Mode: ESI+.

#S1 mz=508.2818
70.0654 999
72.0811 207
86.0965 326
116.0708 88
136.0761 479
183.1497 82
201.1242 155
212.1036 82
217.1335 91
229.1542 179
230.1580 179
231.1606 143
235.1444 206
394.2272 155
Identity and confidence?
Small ions: 136.0761 C8H10NO+, 116.0708 C5H10NO2+, 86.0965 C5H12N+, 72.0811 C4H10N+, 70.0654 C4H8N+. Commonly read as 136.0761 (tyrosine immonium), 86.0965 (leucine or isoleucine immonium), 70.0654 (proline immonium), though other structures fit. Formula: undetermined. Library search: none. Retention time: 258 s.

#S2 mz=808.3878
51.9706 47
70.0655 999 C4H8N+
71.0807 64
72.0811 145 C4H10N+
120.0810 117 C8H10N+
136.0762 119 C8H10NO+
140.9823 66
152.9362 66
169.1339 144 C9H17N2O+
312.7406 71
391.7256 82
472.2100 64
784.3168 80
What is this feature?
Best ion formula, uncertain: C40H54N7O11+. (p = 0.85). Retention time: 265 s.

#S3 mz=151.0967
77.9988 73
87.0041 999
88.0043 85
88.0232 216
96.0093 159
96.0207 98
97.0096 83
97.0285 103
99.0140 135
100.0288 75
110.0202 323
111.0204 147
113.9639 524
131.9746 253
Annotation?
Best ion formula, uncertain: C6H15O4+. Much of the strong signal is not assigned to this ion. Retention time: 540 s.

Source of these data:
Sample origin: Staphylococcus aureus
Acquired on: Q Exactive
Preparation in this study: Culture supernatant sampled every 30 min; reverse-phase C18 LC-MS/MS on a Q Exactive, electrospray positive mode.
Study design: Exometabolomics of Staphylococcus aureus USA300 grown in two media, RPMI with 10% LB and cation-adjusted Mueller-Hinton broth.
This injection: time: 30 min; material: culture supernatant; medium: cation-adjusted Mueller-Hinton broth; strain: USA300; method: C18 reverse phase, positive ESI, Q Exactive
Title: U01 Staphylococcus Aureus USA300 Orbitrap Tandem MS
